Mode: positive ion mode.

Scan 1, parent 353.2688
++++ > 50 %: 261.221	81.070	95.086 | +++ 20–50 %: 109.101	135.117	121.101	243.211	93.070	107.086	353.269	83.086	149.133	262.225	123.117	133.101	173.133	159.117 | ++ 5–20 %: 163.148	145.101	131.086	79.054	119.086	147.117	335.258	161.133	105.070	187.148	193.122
A weak lead: MG 18:3, C21H36O4, [M+H]+. Estimated probability 0.56. Retention time: 5.4 min.
Peak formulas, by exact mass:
79.054 = C6H7+
81.070 = C6H9+
83.086 = C6H11+
93.070 = C7H9+
95.086 = C7H11+
105.070 = C8H9+
107.086 = C8H11+
109.101 = C8H13+
119.086 = C9H11+
121.101 = C9H13+
123.117 = C9H15+
131.086 = C10H11+
133.101 = C10H13+
135.117 = C10H15+
145.101 = C11H13+
147.117 = C11H15+
149.133 = C11H17+
159.117 = C12H15+
161.133 = C12H17+
163.148 = C12H19+
173.133 = C13H17+
187.148 = C14H19+
193.122 = C12H17O2+
243.211 = C18H27+
261.221 = C18H29O+ (loss of C3H8O3)
335.258 = C21H35O3+ (loss of H2O)
353.269 = C21H37O4+ precursor

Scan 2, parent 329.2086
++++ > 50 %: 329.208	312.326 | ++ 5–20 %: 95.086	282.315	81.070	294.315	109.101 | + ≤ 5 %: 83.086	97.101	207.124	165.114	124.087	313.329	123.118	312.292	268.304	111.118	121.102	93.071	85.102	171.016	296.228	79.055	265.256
The ion is C19H30NaO3+. This ion alone may not settle the call. Retention time: 5.4 min.

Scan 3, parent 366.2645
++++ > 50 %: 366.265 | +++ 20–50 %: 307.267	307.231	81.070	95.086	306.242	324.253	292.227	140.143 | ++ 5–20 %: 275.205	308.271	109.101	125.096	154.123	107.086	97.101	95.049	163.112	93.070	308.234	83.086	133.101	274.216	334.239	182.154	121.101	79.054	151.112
The ion is C21H36NO4+. Estimated probability 0.99. Retention time: 5.4 min.
Peak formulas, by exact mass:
79.054 = C6H7+
81.070 = C6H9+
83.086 = C6H11+
93.070 = C7H9+
95.049 = C6H7O+
95.086 = C7H11+
97.101 = C7H13+
107.086 = C8H11+
109.101 = C8H13+
121.101 = C9H13+
125.096 = C8H13O+
133.101 = C10H13+
140.143 = C9H18N+
151.112 = C10H15O+
154.123 = C9H16NO+
163.112 = C11H15O+
182.154 = C11H20NO+
274.216 = C18H28NO+ (loss of C3H8O3)
292.227 = C18H30NO2+ (loss of C3H6O2)
306.242 = C19H32NO2+ (loss of C2H4O2)
324.253 = C19H34NO3+ (loss of C2H2O)
334.239 = C20H32NO3+ (loss of CH4O)
366.265 = C21H36NO4+ precursor

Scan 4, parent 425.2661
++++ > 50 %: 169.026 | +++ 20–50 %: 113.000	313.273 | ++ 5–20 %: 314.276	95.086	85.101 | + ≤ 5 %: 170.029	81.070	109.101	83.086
[M+H]+ of C20H41O7P; a weak lead is CCCCCCCCCCCCCCCC(=O)OCC(O)COP(=O)(O)OC or something close to it. Likely class: Glycerophospholipids. Estimated probability 0.62. Retention time: 5.4 min.
Structure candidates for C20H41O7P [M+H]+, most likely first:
CCCCCCCCCCCCCCCC(=O)OCC(O)COP(=O)(O)OC 0.62
CCCCCCCCCCCCCCCC(=O)OC(CO)COP(=O)(O)OC (in silico) 0.05
something else 0.33
Peak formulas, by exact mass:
81.070 = C6H9+
85.101 = C6H13+
95.086 = C7H11+
109.101 = C8H13+
113.000 = CH6O4P+
169.026 = C4H10O5P+
313.273 = C19H37O3+

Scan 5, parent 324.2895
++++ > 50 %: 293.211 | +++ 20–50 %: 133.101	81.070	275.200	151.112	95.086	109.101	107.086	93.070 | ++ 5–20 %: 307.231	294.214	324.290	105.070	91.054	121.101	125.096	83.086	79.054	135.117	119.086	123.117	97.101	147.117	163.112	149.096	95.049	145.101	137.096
The ion is C20H38NO2+. Estimated probability 1.00. Retention time: 5.4 min.
Peak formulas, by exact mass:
79.054 = C6H7+
81.070 = C6H9+
83.086 = C6H11+
91.054 = C7H7+
93.070 = C7H9+
95.049 = C6H7O+
95.086 = C7H11+
97.101 = C7H13+
105.070 = C8H9+
107.086 = C8H11+
109.101 = C8H13+
119.086 = C9H11+
121.101 = C9H13+
123.117 = C9H15+
125.096 = C8H13O+
133.101 = C10H13+
135.117 = C10H15+
137.096 = C9H13O+
145.101 = C11H13+
147.117 = C11H15+
149.096 = C10H13O+
151.112 = C10H15O+
163.112 = C11H15O+
324.290 = C20H38NO2+ precursor

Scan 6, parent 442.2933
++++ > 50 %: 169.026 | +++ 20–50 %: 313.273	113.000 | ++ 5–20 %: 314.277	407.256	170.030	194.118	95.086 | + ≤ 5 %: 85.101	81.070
[M+NH4]+ of C20H41O7P; a weak lead is CCCCCCCCCCCCCCCC(=O)OCC(O)COP(=O)(O)OC or something close to it. Estimated probability 0.53. Retention time: 5.4 min.
Structure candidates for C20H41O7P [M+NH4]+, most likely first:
CCCCCCCCCCCCCCCC(=O)OCC(O)COP(=O)(O)OC 0.53
CCCCCCCCCCCCCCCC(=O)OC(CO)COP(=O)(O)OC (in silico) 0.03
something else 0.44
Peak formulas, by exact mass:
85.101 = C6H13+
95.086 = C7H11+
113.000 = CH6O4P+
169.026 = C4H10O5P+
194.118 = C11H16NO2+
313.273 = C19H37O3+
407.256 = C20H40O6P+ (loss of H2O + NH3)

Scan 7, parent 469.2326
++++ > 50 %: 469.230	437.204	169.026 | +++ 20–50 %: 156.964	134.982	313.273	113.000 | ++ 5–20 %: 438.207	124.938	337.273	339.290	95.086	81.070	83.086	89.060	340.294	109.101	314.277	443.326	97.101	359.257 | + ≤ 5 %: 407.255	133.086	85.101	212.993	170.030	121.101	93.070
Fragments with one fitting formula: 133.086 C6H13O3+, 121.101 C9H13+, 109.101 C8H13+, 97.101 C7H13+, 95.086 C7H11+, 93.070 C7H9+, 89.060 C4H9O2+, 85.101 C6H13+, 83.086 C6H11+, 81.070 C6H9+. Retention time: 5.4 min.

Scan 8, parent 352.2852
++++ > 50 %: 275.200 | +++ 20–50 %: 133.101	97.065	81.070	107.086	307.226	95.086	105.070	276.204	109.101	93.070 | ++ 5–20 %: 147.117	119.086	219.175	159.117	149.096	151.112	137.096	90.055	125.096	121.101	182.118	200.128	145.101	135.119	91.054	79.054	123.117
Tentative composition C21H38NO3+. Estimated probability 0.81. Retention time: 5.5 min.
Peak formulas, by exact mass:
79.054 = C6H7+
81.070 = C6H9+
90.055 = C3H8NO2+
91.054 = C7H7+
93.070 = C7H9+
95.086 = C7H11+
97.065 = C6H9O+
105.070 = C8H9+
107.086 = C8H11+
109.101 = C8H13+
119.086 = C9H11+
121.101 = C9H13+
123.117 = C9H15+
125.096 = C8H13O+
133.101 = C10H13+
137.096 = C9H13O+
145.101 = C11H13+
147.117 = C11H15+
149.096 = C10H13O+
151.112 = C10H15O+
159.117 = C12H15+
182.118 = C10H16NO2+
200.128 = C10H18NO3+
219.175 = C15H23O+
275.200 = C18H27O2+ (loss of C3H11NO)
307.226 = C19H31O3+ (loss of C2H7N)

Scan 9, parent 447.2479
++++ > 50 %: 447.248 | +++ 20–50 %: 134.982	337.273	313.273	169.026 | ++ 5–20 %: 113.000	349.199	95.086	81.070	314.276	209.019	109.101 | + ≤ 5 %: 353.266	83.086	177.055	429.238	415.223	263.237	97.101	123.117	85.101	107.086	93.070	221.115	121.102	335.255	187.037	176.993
[M+Na]+ of C20H41O7P; a weak lead is CCCCCCCCCCCCCCCC(=O)OCC(O)COP(=O)(O)OC or something close to it. Likely class: Glycerophospholipids. Estimated probability 0.51. Retention time: 5.5 min.
Structure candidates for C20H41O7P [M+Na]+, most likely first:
CCCCCCCCCCCCCCCC(=O)OCC(O)COP(=O)(O)OC 0.41
CCCCCCCCCCCCCCCC(=O)OC(CO)COP(=O)(O)OC (in silico) 0.03
something else 0.56
Peak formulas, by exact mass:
81.070 = C6H9+
83.086 = C6H11+
85.101 = C6H13+
93.070 = C7H9+
95.086 = C7H11+
97.101 = C7H13+
107.086 = C8H11+
109.101 = C8H13+
121.102 = C9H13+
123.117 = C9H15+
134.982 = CH5NaO4P+
176.993 = C3H7NaO5P+
177.055 = C10H9O3+
209.019 = C4H11NaO6P+
263.237 = C18H31O+
313.273 = C19H37O3+
335.255 = C19H36NaO3+
353.266 = C19H38NaO4+ (loss of CH3O3P)
415.223 = C19H37NaO6P+ (loss of CH4O)
429.238 = C20H39NaO6P+ (loss of H2O)
447.248 = C20H41NaO7P+ precursor

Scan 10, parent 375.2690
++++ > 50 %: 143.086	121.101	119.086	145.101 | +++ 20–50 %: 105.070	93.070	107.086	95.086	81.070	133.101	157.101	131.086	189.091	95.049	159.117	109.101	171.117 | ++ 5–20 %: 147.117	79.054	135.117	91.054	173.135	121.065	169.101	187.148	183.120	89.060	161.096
Tentative composition C27H35O+. Estimated probability 0.74. Retention time: 5.5 min.
Structure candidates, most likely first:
3-hydroxy-10'-apo-alpha-carotenal, CC(C=CC=O)=CC=CC=C(C)C=CC=C(C)C=CC1C(C)=CC(O)CC1(C)C as [M+H-H2O]+ 0.13
CC(C=CC=O)=CC=CC=C(C)C=CC=C(C)C=CC1C(C)=CC=CC1(C)C as [M+H]+ (in silico) 0.09
something else 0.78
Peak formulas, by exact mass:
79.054 = C6H7+
81.070 = C6H9+
91.054 = C7H7+
93.070 = C7H9+
95.049 = C6H7O+
95.086 = C7H11+
105.070 = C8H9+
107.086 = C8H11+
109.101 = C8H13+
119.086 = C9H11+
121.065 = C8H9O+
121.101 = C9H13+
131.086 = C10H11+
133.101 = C10H13+
135.117 = C10H15+
143.086 = C11H11+
145.101 = C11H13+
147.117 = C11H15+
157.101 = C12H13+
159.117 = C12H15+
161.096 = C11H13O+
169.101 = C13H13+
171.117 = C13H15+
187.148 = C14H19+

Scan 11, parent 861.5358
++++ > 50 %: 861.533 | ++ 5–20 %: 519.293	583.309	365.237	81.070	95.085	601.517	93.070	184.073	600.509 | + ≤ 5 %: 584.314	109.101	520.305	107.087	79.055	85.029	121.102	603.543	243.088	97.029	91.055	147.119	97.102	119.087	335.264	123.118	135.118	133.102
Fragments with one fitting formula: 109.101 C8H13+, 95.085 C7H11+, 93.070 C7H9+, 81.070 C6H9+. Retention time: 5.5 min.

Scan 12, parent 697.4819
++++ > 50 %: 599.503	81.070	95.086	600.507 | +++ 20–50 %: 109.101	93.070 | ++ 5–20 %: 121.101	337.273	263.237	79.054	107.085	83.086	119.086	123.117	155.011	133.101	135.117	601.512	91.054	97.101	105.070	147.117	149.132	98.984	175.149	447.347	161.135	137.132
A weak lead: PA 36:4, C39H69O8P, [M+H]+. Estimated probability 0.57. Retention time: 5.6 min.
Peak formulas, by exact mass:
79.054 = C6H7+
81.070 = C6H9+
83.086 = C6H11+
91.054 = C7H7+
93.070 = C7H9+
95.086 = C7H11+
97.101 = C7H13+
98.984 = H4O4P+
105.070 = C8H9+
107.085 = C8H11+
109.101 = C8H13+
119.086 = C9H11+
121.101 = C9H13+
123.117 = C9H15+
133.101 = C10H13+
135.117 = C10H15+
137.132 = C10H17+
147.117 = C11H15+
149.132 = C11H17+
155.011 = C3H8O5P+
175.149 = C13H19+
263.237 = C18H31O+
337.273 = C21H37O3+
447.347 = C28H47O4+
599.503 = C39H67O4+ (loss of H3PO4)

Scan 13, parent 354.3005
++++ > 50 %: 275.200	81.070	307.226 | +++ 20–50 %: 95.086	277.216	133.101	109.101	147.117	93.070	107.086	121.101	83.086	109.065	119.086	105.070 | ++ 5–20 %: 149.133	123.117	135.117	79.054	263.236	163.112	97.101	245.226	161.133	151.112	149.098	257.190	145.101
Ion C21H40NO3+, likely [M+NH4]+ of C21H36O3; structure open. Estimated probability 0.82. Retention time: 5.6 min.
Peak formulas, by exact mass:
79.054 = C6H7+
81.070 = C6H9+
83.086 = C6H11+
93.070 = C7H9+
95.086 = C7H11+
97.101 = C7H13+
105.070 = C8H9+
107.086 = C8H11+
109.065 = C7H9O+
109.101 = C8H13+
119.086 = C9H11+
121.101 = C9H13+
123.117 = C9H15+
133.101 = C10H13+
135.117 = C10H15+
145.101 = C11H13+
147.117 = C11H15+
149.133 = C11H17+
151.112 = C10H15O+
161.133 = C12H17+
163.112 = C11H15O+
245.226 = C18H29+
263.236 = C18H31O+ (loss of C3H9NO2)
277.216 = C18H29O2+ (loss of C3H11NO)

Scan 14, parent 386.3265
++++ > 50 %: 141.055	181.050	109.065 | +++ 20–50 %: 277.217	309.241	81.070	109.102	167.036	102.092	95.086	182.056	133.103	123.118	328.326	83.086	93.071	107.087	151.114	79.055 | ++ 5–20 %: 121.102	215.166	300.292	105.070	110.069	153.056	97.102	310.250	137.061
Tentative composition C22H44NO4+. Retention time: 5.6 min.

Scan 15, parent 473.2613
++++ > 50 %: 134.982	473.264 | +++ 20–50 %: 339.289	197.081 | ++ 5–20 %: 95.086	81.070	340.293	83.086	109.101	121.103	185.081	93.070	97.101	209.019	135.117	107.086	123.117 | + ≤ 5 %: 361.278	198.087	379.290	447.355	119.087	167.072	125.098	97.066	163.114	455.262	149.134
[M+Na]+ of C22H43O7P; a weak lead is CCCCCCCCC=CCCCCCCCC(=O)OCC(O)COP(=O)(O)OC or something close to it. Estimated probability 0.51. Retention time: 5.6 min.
Structure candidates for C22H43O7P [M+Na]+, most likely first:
CCCCCCCCC=CCCCCCCCC(=O)OCC(O)COP(=O)(O)OC 0.36
CCCCCCCCC=CCCCCCCCC(=O)OC(CO)COP(=O)(O)OC 0.16
something else 0.48
Peak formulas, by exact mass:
81.070 = C6H9+
83.086 = C6H11+
93.070 = C7H9+
95.086 = C7H11+
97.101 = C7H13+
107.086 = C8H11+
109.101 = C8H13+
123.117 = C9H15+
134.982 = CH5NaO4P+
135.117 = C10H15+
185.081 = C9H13O4+
197.081 = C10H13O4+
209.019 = C4H11NaO6P+
339.289 = C21H39O3+
473.264 = C22H43NaO7P+ precursor

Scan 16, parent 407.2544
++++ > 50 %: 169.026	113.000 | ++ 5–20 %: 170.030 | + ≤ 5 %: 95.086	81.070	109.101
Tentative formulas, best first: C20H40O6P+, score 0.20. Retention time: 5.6 min.

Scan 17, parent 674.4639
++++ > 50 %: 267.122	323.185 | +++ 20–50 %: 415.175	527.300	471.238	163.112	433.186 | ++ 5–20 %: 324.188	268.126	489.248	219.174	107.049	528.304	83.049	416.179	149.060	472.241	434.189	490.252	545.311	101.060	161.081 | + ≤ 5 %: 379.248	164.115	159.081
Likely CC(C)(C)c1cc(CCC(=O)OCC(CO)(CO)COC(=O)CCc2cc(C(C)(C)C)c(O)c(C(C)(C)C)c2)cc(C(C)(C)C)c1O (C39H60O8, [M+NH4]+). Estimated probability 0.76. Retention time: 5.6 min.
Structure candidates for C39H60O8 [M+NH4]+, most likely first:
CC(C)(C)c1cc(CCC(=O)OCC(CO)(CO)COC(=O)CCc2cc(C(C)(C)C)c(O)c(C(C)(C)C)c2)cc(C(C)(C)C)c1O 0.76
something else 0.24
Peak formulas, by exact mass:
83.049 = C5H7O+
101.060 = C5H9O2+
107.049 = C7H7O+ hydroxybenzyl
149.060 = C9H9O2+
161.081 = C7H13O4+
163.112 = C11H15O+
219.174 = C15H23O+
267.122 = C14H19O5+
323.185 = C18H27O5+
379.248 = C22H35O5+
433.186 = C23H29O8+
489.248 = C27H37O8+
545.311 = C31H45O8+

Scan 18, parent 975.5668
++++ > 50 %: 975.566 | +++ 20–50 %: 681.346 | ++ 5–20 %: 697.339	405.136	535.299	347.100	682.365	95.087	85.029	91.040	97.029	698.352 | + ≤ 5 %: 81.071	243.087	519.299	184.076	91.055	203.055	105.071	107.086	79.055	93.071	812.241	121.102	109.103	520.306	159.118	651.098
Fragments with one fitting formula: 107.086 C8H11+, 91.055 C7H7+, 85.029 C4H5O2+, 81.071 C6H9+, 79.055 C6H7+. Retention time: 5.6 min.

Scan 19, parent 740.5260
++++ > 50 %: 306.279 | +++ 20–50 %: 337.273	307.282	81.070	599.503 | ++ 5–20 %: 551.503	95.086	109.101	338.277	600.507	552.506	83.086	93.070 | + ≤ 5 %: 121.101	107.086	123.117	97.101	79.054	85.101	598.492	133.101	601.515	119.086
Tentative composition C41H75NO8P+. A better scan would help confirm this. Estimated probability 0.68. Retention time: 5.6 min.
Peak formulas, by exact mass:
79.054 = C6H7+
81.070 = C6H9+
83.086 = C6H11+
93.070 = C7H9+
95.086 = C7H11+
97.101 = C7H13+
107.086 = C8H11+
109.101 = C8H13+
121.101 = C9H13+
123.117 = C9H15+
306.279 = C20H36NO+
337.273 = C21H37O3+
551.503 = C35H67O4+
599.503 = C39H67O4+

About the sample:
Species: Zea mays with Bacillus subtilis
Mass spectrometer: Q-Exactive
Study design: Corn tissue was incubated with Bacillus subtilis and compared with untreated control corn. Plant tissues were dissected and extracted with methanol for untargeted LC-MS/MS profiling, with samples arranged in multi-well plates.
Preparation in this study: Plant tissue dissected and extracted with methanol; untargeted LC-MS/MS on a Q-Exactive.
Material: corn plant tissue
Treatment: Bacillus subtilis inoculation
Extract: methanol
Study: Corn-Bacillus Interaction V
Keywords: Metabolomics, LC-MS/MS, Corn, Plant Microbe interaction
